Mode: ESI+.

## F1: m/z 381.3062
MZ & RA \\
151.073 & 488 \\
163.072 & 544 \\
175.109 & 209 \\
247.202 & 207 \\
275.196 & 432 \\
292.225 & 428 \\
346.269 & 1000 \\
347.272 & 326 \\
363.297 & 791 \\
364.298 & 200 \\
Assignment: Losses from the precursor: H2O + NH3 to 346.269. Eluted at 5.7 min.

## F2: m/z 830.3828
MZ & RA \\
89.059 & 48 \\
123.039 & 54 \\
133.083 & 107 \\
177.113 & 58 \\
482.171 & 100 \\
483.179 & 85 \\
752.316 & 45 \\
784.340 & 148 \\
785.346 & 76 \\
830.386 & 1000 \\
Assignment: Losses from the precursor: C2H6O to 784.340. Fragments with one fitting formula: 89.059 C4H9O2+. Eluted at 5.8 min.

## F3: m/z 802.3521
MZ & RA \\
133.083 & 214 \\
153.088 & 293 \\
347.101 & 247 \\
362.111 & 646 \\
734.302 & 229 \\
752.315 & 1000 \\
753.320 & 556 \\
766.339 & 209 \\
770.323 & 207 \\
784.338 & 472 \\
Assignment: Likely formula C43H51N3O12 ([M+H]+, ion C43H52N3O12+). Eluted at 5.8 min.
Peak assignments: 752.315 = C42H46N3O10+; 770.323 = C42H48N3O11+; 784.338 = C43H50N3O11+
Possible structures for C43H51N3O12 [M+H]+ (probability): 0.15 COC1C=COC2(C)Oc3c(C)c(O)c4c(O)c(c5c(nc6cc(C)ccn65)c4c3C2=O)NC(=O)C(CO)=CC=CC(C)C(O)C(C)C(O)C(C)C(OC(C)=O)C1C; 0.07 COC1C=COC2(C)Oc3c(C)c(O)c4c(O)c(c5c(nc6cc(C)ccn65)c4c3C2=O)NC(=O)C(C)=CC=CC(CO)C(O)C(C)C(O)C(C)C(OC(C)=O)C1C; 0.07 COC1C=COC2(C)Oc3c(C)c(O)c4c(O)c(c(C=Nc5ccccn5)c(O)c4c3C2=O)NC(=O)C(C)=CC=CC(C)C(O)C(C)C(O)C(C)C(OC(C)=O)C1C; 0.06 COC1C=COC2(C)Oc3c(C)c(O)c4c(O)c(c5c(nc6cc(C)ccn65)c4c3C2=O)NC(=O)C(C)=CC=CC(C)C(O)C(CO)C(O)C(C)C(OC(C)=O)C1C; 0.06 COC1C=COC2(C)Oc3c(C)c(O)c4c(O)c(c5c(nc6cc(C)ccn65)c4c3C2=O)NC(=O)C(C)=CC=CC(C)C(O)C(C)(O)C(O)C(C)C(OC(C)=O)C1C; 0.59 something else

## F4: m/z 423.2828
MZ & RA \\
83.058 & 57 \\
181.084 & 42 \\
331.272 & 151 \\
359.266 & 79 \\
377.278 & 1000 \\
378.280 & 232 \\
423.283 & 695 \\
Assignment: Likely formula C23H38N2O5 ([M+H]+, ion C23H39N2O5+). Eluted at 5.8 min.
Peak assignments: 181.084 = C10H13O3+; 331.272 = C21H35N2O+; 359.266 = C22H35N2O2+; 377.278 = C22H37N2O3+; 423.283 = C23H39N2O5+ (precursor)

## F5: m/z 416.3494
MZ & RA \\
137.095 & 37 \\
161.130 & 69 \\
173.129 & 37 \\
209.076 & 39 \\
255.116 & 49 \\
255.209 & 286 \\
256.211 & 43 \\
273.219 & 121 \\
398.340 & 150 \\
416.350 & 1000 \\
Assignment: [M+H]+ of C27H45NO2; probably Tomatidine, CC1CCC2(NC1)OC1CC3C4CCC5CC(O)CCC5(C)C4CCC3(C)C1C2C or a near isomer. Likely class: Steroids and steroid derivatives. Eluted at 6.2 min.
Peak assignments: 137.095 = C9H13O+; 161.130 = C12H17+; 255.209 = C19H27+; 273.219 = C19H29O+; 398.340 = C27H44NO+; 416.350 = C27H46NO2+ (precursor)
Possible structures for C27H45NO2 [M+H]+ (probability): 0.49 Tomatidine, CC1CCC2(NC1)OC1CC3C4CCC5CC(O)CCC5(C)C4CCC3(C)C1C2C; 0.13 CC1=C(CCC(C)CN)OC2CC3C4CCC5CC(O)CCC5(C)C4CCC3(C)C12; 0.06 COC1CCC2C(CCC3C2CCC2(C)C3CC3OC4(CCC(C)CN4)C(C)C32)C1; 0.03 CC1CCC2(NC1)OC1CC3C4CCC5CCCCC5(C)C4CCC3(C)C1(O)C2C (in silico); 0.29 something else

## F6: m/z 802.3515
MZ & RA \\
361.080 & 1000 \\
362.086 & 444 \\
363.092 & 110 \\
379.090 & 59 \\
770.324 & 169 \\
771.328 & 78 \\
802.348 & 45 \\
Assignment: Likely formula C43H51N3O12 ([M+H]+, ion C43H52N3O12+). Eluted at 6.7 min.
Peak assignments: 770.324 = C42H48N3O11+; 802.348 = C43H52N3O12+ (precursor)
Possible structures for C43H51N3O12 [M+H]+ (probability): 0.11 COC1C=COC2(C)Oc3c(C)c(O)c4c(O)c(c5c(nc6cc(C)ccn65)c4c3C2=O)NC(=O)C(C)=CC=CC(C)C(O)C(C)C(O)C(C)(O)C(OC(C)=O)C1C; 0.09 COC1C=COC2(C)Oc3c(C)c(O)c4c(O)c(c5c(nc6cc(C)ccn65)c4c3C2=O)NC(=O)C(C)=CC=CC(C)C(O)C(C)(O)C(O)C(C)C(OC(C)=O)C1C; 0.07 COC1C=COC2(C)Oc3c(C)c(O)c4c(O)c(c(C=Nc5ccncc5)c(O)c4c3C2=O)NC(=O)C(C)=CC=CC(C)C(O)C(C)C(O)C(C)C(OC(C)=O)C1C; 0.06 COC1C=COC2(C)Oc3c(C)c(O)c4c(O)c(c5c(nc6cc(CO)ccn65)c4c3C2=O)NC(=O)C(C)=CC=CC(C)C(O)C(C)C(O)C(C)C(OC(C)=O)C1C; 0.04 COC1C=COC2(C)Oc3c(C)c(O)c4c(O)c(c(C=Nc5ccccn5)c(O)c4c3C2=O)NC(=O)C(C)=CC=CC(C)C(O)C(C)C(O)C(C)C(OC(C)=O)C1C; 0.63 something else

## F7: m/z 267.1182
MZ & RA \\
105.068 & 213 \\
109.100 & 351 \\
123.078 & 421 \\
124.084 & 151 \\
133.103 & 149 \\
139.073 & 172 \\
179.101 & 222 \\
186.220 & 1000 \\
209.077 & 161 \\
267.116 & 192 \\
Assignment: Unassigned. Eluted at 6.7 min.

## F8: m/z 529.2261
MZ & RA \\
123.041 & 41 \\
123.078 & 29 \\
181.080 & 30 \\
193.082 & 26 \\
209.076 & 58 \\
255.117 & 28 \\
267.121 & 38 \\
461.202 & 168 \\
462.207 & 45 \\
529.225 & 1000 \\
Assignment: Unknown. Eluted at 7.2 min.

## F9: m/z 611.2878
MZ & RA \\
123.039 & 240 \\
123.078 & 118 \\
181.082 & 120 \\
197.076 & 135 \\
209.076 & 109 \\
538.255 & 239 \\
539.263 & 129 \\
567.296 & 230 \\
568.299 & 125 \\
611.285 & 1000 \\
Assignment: Losses from the precursor: CO2 to 567.296. Eluted at 7.2 min.

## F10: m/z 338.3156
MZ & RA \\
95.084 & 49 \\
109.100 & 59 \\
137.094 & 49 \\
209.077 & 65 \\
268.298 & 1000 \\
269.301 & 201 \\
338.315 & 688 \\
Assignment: Ranked ion formulas (unconfirmed): C20H40N3O+ (64% of fragment height). Eluted at 7.8 min.

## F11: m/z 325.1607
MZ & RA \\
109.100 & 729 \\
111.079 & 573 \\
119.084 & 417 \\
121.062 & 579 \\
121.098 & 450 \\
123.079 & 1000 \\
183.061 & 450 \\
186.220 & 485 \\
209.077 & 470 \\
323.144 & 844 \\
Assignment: Ranked ion formulas (unconfirmed): C15H26NaO6+ (95% of fragment height); C15H24F3O4+ (95% of fragment height). Eluted at 8.1 min.

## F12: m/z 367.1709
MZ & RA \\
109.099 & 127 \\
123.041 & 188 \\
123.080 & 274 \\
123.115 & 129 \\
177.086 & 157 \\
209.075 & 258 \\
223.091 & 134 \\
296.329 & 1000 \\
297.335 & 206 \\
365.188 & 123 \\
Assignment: Tentative composition C17H28NaO7+. This spectrum alone may not be enough to confirm it. Eluted at 8.7 min.
Peak assignments: 123.115 = C9H15+; 177.086 = C9H14NaO2+; 209.075 = C9H14NaO4+; 223.091 = C10H16NaO4+

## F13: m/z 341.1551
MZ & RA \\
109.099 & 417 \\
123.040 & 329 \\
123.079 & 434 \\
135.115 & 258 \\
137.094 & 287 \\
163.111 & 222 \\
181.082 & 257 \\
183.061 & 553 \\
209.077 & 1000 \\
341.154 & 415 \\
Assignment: Tentative composition C15H26NaO7+. This spectrum alone may not be enough to confirm it. Eluted at 8.8 min.
Peak assignments: 137.094 = C9H13O+; 163.111 = C11H15O+; 209.077 = C9H14NaO4+; 341.154 = C15H26NaO7+ (precursor)

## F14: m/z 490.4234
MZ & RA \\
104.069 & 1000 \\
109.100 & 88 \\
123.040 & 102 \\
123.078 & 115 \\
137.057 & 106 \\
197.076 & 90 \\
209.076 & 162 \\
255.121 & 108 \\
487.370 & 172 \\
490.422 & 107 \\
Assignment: Ranked ion formulas (unconfirmed): C31H56NO3+ (56% of fragment height). Assuming C31H56NO3+: peaks explained: 137.057 C8H9O2+, 109.100 C8H13+, 104.069 C4H10NO2+. Eluted at 8.9 min.

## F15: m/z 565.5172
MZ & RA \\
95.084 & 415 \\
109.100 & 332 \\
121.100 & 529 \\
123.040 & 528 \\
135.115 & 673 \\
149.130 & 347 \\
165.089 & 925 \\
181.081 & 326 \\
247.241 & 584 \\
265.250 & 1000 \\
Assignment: Tentative composition C36H69O4+. Likely class: Fatty Acyls. Eluted at 8.9 min.
Peak assignments: 95.084 = C7H11+; 109.100 = C8H13+; 121.100 = C9H13+; 135.115 = C10H15+; 149.130 = C11H17+; 165.089 = C10H13O2+; 247.241 = C18H31+; 265.250 = C18H33O+

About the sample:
Source given for the study: Homo sapiens
Acquired on: maXis
This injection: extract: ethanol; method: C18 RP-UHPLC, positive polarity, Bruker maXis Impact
Project: CIAO C18-LC-MS/MS Positive Polarity
Repository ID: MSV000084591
